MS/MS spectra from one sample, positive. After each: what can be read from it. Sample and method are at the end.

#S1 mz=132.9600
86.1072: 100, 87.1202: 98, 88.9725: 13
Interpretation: Likely inorganic or metal-containing ion. A better scan would help confirm this. Estimated probability 0.78. Observed at 4.9 min.

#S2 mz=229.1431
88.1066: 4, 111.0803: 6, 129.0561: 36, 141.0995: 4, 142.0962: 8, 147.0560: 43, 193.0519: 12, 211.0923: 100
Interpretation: Composition C12H21O4+; not identified further. A better scan would help confirm this. Much of the strong signal is not assigned to this ion. Observed at 4.9 min.

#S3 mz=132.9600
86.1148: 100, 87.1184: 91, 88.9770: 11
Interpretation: Likely inorganic or metal-containing ion. A better scan would help confirm this. Estimated probability 0.78. Observed at 4.9 min.

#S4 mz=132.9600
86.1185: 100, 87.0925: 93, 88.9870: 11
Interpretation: Likely inorganic or metal-containing ion. A better scan would help confirm this. Estimated probability 0.78. Observed at 4.9 min.

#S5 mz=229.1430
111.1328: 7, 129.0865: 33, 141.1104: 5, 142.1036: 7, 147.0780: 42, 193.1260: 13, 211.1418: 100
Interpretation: Best ion formula, uncertain: C12H21O4+. A better scan would help confirm this. Much of the strong signal is not assigned to this ion. Observed at 4.9 min.

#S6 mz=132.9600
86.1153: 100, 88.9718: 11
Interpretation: Likely inorganic or metal-containing ion. A better scan would help confirm this. Estimated probability 0.78. Observed at 4.9 min.

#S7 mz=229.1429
83.0930: 4, 111.0634: 6, 129.0562: 34 C6H9O3+, 142.1125: 7, 147.0623: 40, 193.1469: 13, 211.1329: 100 C12H19O3+
Interpretation: Best ion formula, uncertain: C12H21O4+. A better scan would help confirm this. Estimated probability 0.87. Observed at 5.0 min.

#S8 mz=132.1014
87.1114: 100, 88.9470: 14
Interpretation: Best ion formula, uncertain: C6H14NO2+. A better scan would help confirm this. Much of the strong signal is not assigned to this ion. Observed at 5.0 min.

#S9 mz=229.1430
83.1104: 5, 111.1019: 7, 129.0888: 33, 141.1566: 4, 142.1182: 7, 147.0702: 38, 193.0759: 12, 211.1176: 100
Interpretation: Composition C12H21O4+; not identified further. A better scan would help confirm this. Much of the strong signal is not assigned to this ion. Observed at 5.0 min.

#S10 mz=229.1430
111.0895: 6, 129.0760: 35, 142.1101: 6, 147.0667: 39 C6H11O4+, 193.1213: 12 C12H17O2+, 211.1341: 100 C12H19O3+
Interpretation: Likely formula C12H20O4 ([M+H]+, ion C12H21O4+). Estimated probability 0.71. Observed at 5.0 min.

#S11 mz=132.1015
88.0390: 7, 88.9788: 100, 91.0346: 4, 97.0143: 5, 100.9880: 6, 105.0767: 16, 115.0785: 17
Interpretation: Best ion formula, uncertain: C6H14NO2+. A better scan would help confirm this. Much of the strong signal is not assigned to this ion. Observed at 5.0 min.

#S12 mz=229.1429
129.0583: 34, 142.1497: 6, 147.0812: 38 C10H11O+, 193.1175: 13, 211.1339: 100 C12H19O3+
Interpretation: Likely formula C12H20O4 ([M+H]+, ion C12H21O4+). Estimated probability 0.78. Observed at 5.0 min.

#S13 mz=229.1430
83.1196: 4, 111.0672: 6, 129.0676: 34, 141.1091: 5, 142.1384: 7, 147.0721: 42, 193.0332: 11, 211.1331: 100 C12H19O3+
Interpretation: Likely formula C12H20O4 ([M+H]+, ion C12H21O4+). Estimated probability 0.71. Observed at 5.0 min.

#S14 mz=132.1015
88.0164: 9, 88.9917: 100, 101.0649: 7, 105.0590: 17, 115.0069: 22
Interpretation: Best ion formula, uncertain: C6H14NO2+. A better scan would help confirm this. Much of the strong signal is not assigned to this ion. Observed at 5.0 min.

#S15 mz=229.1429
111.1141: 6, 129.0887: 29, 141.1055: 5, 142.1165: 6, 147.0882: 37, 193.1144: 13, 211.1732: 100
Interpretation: Best ion formula, uncertain: C12H21O4+. A better scan would help confirm this. Much of the strong signal is not assigned to this ion. Observed at 5.0 min.

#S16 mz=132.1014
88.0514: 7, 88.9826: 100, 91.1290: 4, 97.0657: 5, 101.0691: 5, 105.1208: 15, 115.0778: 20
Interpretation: Best ion formula, uncertain: C6H14NO2+. Much of the strong signal is not assigned to this ion. Observed at 5.0 min.

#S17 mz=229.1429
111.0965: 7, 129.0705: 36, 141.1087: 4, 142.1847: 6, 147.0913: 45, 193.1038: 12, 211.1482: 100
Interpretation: Best ion formula, uncertain: C12H21O4+. A better scan would help confirm this. Much of the strong signal is not assigned to this ion. Observed at 5.1 min.

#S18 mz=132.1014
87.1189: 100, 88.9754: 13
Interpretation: Best ion formula, uncertain: C6H14NO2+. A better scan would help confirm this. Much of the strong signal is not assigned to this ion. Observed at 5.1 min.

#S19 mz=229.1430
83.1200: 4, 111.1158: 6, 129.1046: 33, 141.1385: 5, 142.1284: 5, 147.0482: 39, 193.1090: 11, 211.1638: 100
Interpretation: Best ion formula, uncertain: C12H21O4+. A better scan would help confirm this. Much of the strong signal is not assigned to this ion. Observed at 5.1 min.

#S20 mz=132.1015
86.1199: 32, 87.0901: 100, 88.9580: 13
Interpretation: Best ion formula, uncertain: C6H14NO2+. Much of the strong signal is not assigned to this ion. Observed at 5.1 min.

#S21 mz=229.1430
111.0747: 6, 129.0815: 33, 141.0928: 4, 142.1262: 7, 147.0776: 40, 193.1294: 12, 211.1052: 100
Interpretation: Best ion formula, uncertain: C12H21O4+. A better scan would help confirm this. Much of the strong signal is not assigned to this ion. Observed at 5.1 min.

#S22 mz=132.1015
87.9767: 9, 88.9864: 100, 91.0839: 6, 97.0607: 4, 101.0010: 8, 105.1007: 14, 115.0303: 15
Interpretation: Best ion formula, uncertain: C6H14NO2+. A better scan would help confirm this. Much of the strong signal is not assigned to this ion. Observed at 5.1 min.

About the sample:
Organism: Homo sapiens
Mass spectrometer: LTQ Orbitrap Velos (Thermo Scientific)
Study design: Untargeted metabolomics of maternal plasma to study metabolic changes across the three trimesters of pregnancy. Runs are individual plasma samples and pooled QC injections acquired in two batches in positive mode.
This injection: material: maternal plasma
Title: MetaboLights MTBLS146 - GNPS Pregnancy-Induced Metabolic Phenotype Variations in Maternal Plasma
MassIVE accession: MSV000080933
